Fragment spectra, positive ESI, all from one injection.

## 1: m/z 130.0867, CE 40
56.0499[28] (C3H6N+ (loss of C3H6O2)); 57.0702[73] (C4H9+ (loss of C2H3NO2)); 74.0965[70] (C4H12N+ (loss of C2O2)); 84.0447[100] (C4H6NO+ (loss of C2H6O)); 86.0604[23] (C4H8NO+ (loss of C2H4O)); 103.0543[19]; 117.0022[17]; 130.0864[53] (C6H12NO2+ precursor)
Call: Ion C6H12NO2+, likely [M+H]+ of C6H11NO2; structure open. The spectrum may be mixed. It comes off at 233 s.

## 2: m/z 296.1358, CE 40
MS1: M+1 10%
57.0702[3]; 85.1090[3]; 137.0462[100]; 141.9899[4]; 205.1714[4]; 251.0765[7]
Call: By mass alone: 137.0462 C5H5N4O+. Ranked ion formulas (unconfirmed): C12H18N5O4+ (58% of fragment height). If right, neutral C12H17N5O4, [M+H]+. It comes off at 234 s.

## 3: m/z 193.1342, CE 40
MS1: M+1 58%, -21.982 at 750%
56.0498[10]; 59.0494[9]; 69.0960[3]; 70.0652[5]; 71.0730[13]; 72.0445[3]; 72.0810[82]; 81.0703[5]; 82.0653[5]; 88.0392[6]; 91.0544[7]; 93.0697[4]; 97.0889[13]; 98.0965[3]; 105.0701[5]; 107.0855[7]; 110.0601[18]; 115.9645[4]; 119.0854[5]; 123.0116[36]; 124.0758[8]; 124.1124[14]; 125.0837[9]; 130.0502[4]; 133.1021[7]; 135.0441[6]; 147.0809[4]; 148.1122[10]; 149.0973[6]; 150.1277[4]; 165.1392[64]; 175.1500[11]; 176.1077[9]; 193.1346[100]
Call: Neutral losses: NH3 to 176.1077, CO to 165.1392, CH3NO to 148.1122. By mass alone: 165.1392 C10H17N2+, 150.1277 C10H16N+, 148.1122 C10H14N+, 133.1021 C10H13+, 124.1124 C8H14N+, 124.0758 C7H10NO+, 119.0854 C9H11+, 110.0601 C6H8NO+, 107.0855 C8H11+, 105.0701 C8H9+, 93.0697 C7H9+, 91.0544 C7H7+, 82.0653 C5H8N+, 81.0703 C6H9+, 72.0810 C4H10N+, 70.0652 C4H8N+, 59.0494 C3H7O+, 56.0498 C3H6N+. It comes off at 236 s.

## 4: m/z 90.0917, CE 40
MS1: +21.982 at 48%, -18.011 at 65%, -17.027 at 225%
51.3821[5]; 58.7576[5]; 70.0655[7]; 72.0810[100] (C4H10N+ (loss of H2O)); 90.0915[61] (C4H12NO+ precursor)
Call: [M+H]+ of C4H11NO; a weak lead is Dimethylethanolamine, CN(C)CCO or something close to it. Likely class: Organonitrogen compounds. It comes off at 237 s.
Structure candidates for C4H11NO [M+H]+, most likely first: Dimethylethanolamine, CN(C)CCO, p=0.45 | none of these, p=0.55

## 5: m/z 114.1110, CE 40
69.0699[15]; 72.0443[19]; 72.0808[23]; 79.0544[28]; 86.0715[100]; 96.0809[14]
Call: Ion formula C6H13N2+; adduct and structure open. The selected precursor is its M+1 isotope peak. The spectrum may be mixed. It comes off at 242 s.

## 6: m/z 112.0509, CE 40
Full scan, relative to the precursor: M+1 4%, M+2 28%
64.0390[1]; 69.0450[5] (C3H5N2+ (loss of HNCO)); 70.0655[3]; 84.0808[1]; 94.0404[3] (C4H4N3+ (loss of H2O)); 95.0242[14] (C4H3N2O+ (loss of NH3)); 95.0606[3]; 112.0509[100] (C4H6N3O+ precursor)
Call: [M+H]+ of C4H5N3O; a weak lead is Cytosine, N=c1ccnc(O)[nH]1 or something close to it. Likely class: Diazines. It comes off at 247 s.
Structure candidates for C4H5N3O [M+H]+, most likely first: Cytosine, N=c1ccnc(O)[nH]1, p=0.38 | none of these, p=0.62

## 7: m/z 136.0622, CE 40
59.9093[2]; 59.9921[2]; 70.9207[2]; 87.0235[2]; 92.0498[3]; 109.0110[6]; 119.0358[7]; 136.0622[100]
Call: Ion formula C5H6N5+; adduct and structure open. The spectrum may be mixed. It comes off at 248 s.

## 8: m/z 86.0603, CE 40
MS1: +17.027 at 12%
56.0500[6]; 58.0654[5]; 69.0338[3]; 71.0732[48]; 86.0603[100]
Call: Ion C4H8NO+, likely [M+H]+ of C4H7NO; structure open. It comes off at 249 s.

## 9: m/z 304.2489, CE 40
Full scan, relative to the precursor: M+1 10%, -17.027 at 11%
58.0654[9]; 69.0700[49] (C5H9+); 85.0285[26] (C4H5O2+); 91.0548[38] (C7H7+); 111.1171[100] (C8H15+); 127.0390[26] (C6H7O3+); 128.0425[28]; 153.0620[6]; 199.1693[21] (C12H23O2+); 212.2376[12] (C14H30N+ (loss of C2H4O4))
Call: Ion formula C16H34NO4+; adduct and structure open. Likely class: Carboxylic acids and derivatives. This scan alone may not settle the call. It comes off at 249 s.

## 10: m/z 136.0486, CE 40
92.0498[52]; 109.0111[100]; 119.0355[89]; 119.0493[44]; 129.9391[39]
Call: Ion formula C4H7N3NaO+; adduct and structure open. Another ion of the same compound would help confirm this. The spectrum may be mixed. It comes off at 250 s.

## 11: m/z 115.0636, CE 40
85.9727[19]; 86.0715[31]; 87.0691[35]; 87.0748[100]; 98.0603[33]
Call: Neutral losses: CO to 87.0691. By mass alone: 98.0603 C5H8NO+. The spectrum may be mixed. It comes off at 255 s.

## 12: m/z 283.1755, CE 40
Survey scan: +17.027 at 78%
84.0445[9]; 89.0599[100] (C4H9O2+); 95.0606[46]; 95.0855[11] (C7H11+); 112.0875[42]; 115.8594[5]; 130.0504[18]; 133.0864[35] (C6H13O3+); 137.0459[6]; 151.0615[13] (C5H11O5+); 177.1128[13] (C8H17O4+); 178.0972[31]; 193.1337[18]; 223.1182[10] (C9H19O6+ (loss of C3H8O)); 231.0289[7]; 265.1306[8]; 283.1722[27]
Call: [M+H]+ of C12H26O7; a weak lead is Hexaethylene glycol, OCCOCCOCCOCCOCCOCCO or something close to it. It comes off at 256 s.
Structure candidates for C12H26O7 [M+H]+, most likely first: Hexaethylene glycol, OCCOCCOCCOCCOCCOCCO, p=0.47 | none of these, p=0.53

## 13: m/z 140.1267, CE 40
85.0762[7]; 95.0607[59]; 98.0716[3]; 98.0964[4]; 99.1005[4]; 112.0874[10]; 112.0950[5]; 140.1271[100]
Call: Ion C8H15N2+, likely [M+H]+ of C8H14N2; structure open. The selected precursor is its M+1 isotope peak. It comes off at 258 s.

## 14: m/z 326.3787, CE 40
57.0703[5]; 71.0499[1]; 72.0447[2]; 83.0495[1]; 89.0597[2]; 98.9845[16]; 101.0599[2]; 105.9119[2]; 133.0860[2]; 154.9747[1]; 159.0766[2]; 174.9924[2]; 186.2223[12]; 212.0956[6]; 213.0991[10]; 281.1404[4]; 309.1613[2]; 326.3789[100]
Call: Best ion formula, uncertain: C22H48N+. The spectrum may be mixed. It comes off at 260 s.

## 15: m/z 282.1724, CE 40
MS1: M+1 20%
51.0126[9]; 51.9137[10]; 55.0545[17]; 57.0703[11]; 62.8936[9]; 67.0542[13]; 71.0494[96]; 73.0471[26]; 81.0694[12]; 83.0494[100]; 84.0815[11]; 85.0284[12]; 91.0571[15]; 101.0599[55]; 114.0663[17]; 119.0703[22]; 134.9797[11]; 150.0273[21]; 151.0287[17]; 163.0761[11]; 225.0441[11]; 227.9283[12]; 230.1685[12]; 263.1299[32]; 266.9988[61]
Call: By mass alone: 119.0703 C5H11O3+, 84.0815 C5H10N+, 71.0494 C4H7O+, 67.0542 C5H7+, 57.0703 C4H9+, 55.0545 C4H7+. It comes off at 260 s.

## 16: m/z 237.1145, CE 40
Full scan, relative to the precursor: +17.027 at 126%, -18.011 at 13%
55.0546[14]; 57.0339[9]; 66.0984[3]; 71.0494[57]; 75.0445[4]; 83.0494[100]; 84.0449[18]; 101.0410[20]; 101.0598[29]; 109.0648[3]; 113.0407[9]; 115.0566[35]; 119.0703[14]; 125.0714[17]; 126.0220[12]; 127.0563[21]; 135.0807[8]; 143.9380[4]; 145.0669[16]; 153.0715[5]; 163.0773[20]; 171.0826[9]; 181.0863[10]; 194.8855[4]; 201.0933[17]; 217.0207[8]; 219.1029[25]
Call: Neutral losses: H2O to 219.1029, 2 H2O to 201.0933. By mass alone: 119.0703 C5H11O3+, 101.0598 C5H9O2+, 71.0494 C4H7O+, 57.0339 C3H5O+, 55.0546 C4H7+. It comes off at 260 s.

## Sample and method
Mass spectrometer: Thermo Q Exactive HF-X Orbitrap
Preparation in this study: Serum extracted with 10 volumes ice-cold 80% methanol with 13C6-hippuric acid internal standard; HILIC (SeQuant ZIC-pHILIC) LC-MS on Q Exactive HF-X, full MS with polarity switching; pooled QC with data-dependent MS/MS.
Run type: pooled QC
Method: positive ion data-dependent MS/MS
Sample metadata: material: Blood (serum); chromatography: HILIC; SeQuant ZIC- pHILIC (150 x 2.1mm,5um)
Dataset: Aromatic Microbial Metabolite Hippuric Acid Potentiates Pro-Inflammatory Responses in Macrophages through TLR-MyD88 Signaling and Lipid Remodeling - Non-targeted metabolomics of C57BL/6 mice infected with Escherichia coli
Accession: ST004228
